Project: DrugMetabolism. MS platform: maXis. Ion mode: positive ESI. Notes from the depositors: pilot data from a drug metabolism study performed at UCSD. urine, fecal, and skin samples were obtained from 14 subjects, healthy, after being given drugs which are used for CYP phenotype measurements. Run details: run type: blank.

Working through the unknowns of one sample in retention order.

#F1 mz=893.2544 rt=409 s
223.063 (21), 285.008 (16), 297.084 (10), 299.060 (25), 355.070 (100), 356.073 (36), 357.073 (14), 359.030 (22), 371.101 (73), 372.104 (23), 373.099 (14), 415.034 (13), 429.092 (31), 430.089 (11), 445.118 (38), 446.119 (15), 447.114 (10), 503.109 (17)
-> Likely siloxane background ion. A better scan would help confirm this. Confidence 0.93.

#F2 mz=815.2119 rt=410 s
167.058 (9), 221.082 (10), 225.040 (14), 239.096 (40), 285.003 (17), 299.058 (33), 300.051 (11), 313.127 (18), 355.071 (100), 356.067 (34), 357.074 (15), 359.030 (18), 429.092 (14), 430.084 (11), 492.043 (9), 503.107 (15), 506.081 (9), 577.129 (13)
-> Likely siloxane background ion. A better scan would help confirm this. Confidence 0.93.

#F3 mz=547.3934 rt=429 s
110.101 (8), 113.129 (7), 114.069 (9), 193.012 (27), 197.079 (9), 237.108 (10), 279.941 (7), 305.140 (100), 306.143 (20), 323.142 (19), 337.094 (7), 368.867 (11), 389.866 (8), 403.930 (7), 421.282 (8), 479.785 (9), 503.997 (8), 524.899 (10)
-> [M+H]+ of C33H54O6; a weak lead is Tris(2-ethylhexyl)trimellitate, CCCCC(CC)COC(=O)c1ccc(C(=O)OCC(CC)CCCC)c(C(=O)OCC(CC)CCCC)c1 or something close to it. A better scan would help confirm this. Confidence 0.53.
Peak assignments: 305.140 C17H21O5+ | 197.079 C10H13O4+ | 193.012 C9H5O5+
Candidates for C33H54O6 [M+H]+, with the chance of each: Tris(2-ethylhexyl)trimellitate, CCCCC(CC)COC(=O)c1ccc(C(=O)OCC(CC)CCCC)c(C(=O)OCC(CC)CCCC)c1, p=29% | trioctyl benzene-1,2,4-tricarboxylate, CCCCCCCCOC(=O)c1ccc(C(=O)OCCCCCCCC)c(C(=O)OCCCCCCCC)c1, p=16% | CCCCCC(C)COC(=O)c1ccc(C(=O)OCCC(C)CCCC)c(C(=O)OCCCCC(C)CC)c1, p=3% | none of these, p=52%

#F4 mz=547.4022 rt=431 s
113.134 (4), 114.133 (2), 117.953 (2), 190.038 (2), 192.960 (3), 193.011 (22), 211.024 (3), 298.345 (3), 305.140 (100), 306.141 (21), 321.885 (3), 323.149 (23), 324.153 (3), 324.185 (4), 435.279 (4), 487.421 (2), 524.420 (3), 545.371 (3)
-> [M+H]+ of C33H54O6; a weak lead is Tris(2-ethylhexyl)trimellitate, CCCCC(CC)COC(=O)c1ccc(C(=O)OCC(CC)CCCC)c(C(=O)OCC(CC)CCCC)c1 or something close to it. A better scan would help confirm this. Confidence 0.52.
Peak assignments: 323.149 C17H23O6+ | 305.140 C17H21O5+ | 193.011 C9H5O5+ | 113.134 C8H17+
Candidates for C33H54O6 [M+H]+, with the chance of each: Tris(2-ethylhexyl)trimellitate, CCCCC(CC)COC(=O)c1ccc(C(=O)OCC(CC)CCCC)c(C(=O)OCC(CC)CCCC)c1, p=37% | trioctyl benzene-1,2,4-tricarboxylate, CCCCCCCCOC(=O)c1ccc(C(=O)OCCCCCCCC)c(C(=O)OCCCCCCCC)c1, p=19% | tris(2-methylheptyl) benzene-1,2,4-tricarboxylate, CCCCCC(C)COC(=O)c1ccc(C(=O)OCC(C)CCCCC)c(C(=O)OCC(C)CCCCC)c1, p=8% | CCCCCC(C)COC(=O)c1ccc(C(=O)OCCC(C)CCCC)c(C(=O)OCCCCC(C)CC)c1, p=3% | none of these, p=33%

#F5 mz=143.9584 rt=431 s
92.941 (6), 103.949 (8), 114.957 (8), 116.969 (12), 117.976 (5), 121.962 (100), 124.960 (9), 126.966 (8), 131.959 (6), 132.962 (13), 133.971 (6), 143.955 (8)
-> Likely inorganic or metal-containing ion. Confidence 0.80.

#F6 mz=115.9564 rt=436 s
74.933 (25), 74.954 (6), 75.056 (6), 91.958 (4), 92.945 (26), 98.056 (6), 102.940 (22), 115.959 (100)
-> Likely inorganic or metal-containing ion. A better scan would help confirm this. Confidence 0.76.

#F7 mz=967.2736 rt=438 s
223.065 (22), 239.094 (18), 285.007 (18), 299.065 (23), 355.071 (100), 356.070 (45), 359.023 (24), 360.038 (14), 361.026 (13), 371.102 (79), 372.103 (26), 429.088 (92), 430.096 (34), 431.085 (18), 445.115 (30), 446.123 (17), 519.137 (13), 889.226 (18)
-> Likely siloxane background ion. Confidence 0.95.

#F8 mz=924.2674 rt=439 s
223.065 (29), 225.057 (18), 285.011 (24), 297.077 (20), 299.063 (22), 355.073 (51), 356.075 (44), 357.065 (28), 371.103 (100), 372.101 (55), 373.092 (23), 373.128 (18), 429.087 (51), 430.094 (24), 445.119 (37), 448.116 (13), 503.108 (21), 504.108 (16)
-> Likely siloxane background ion. A better scan would help confirm this. Confidence 0.93.
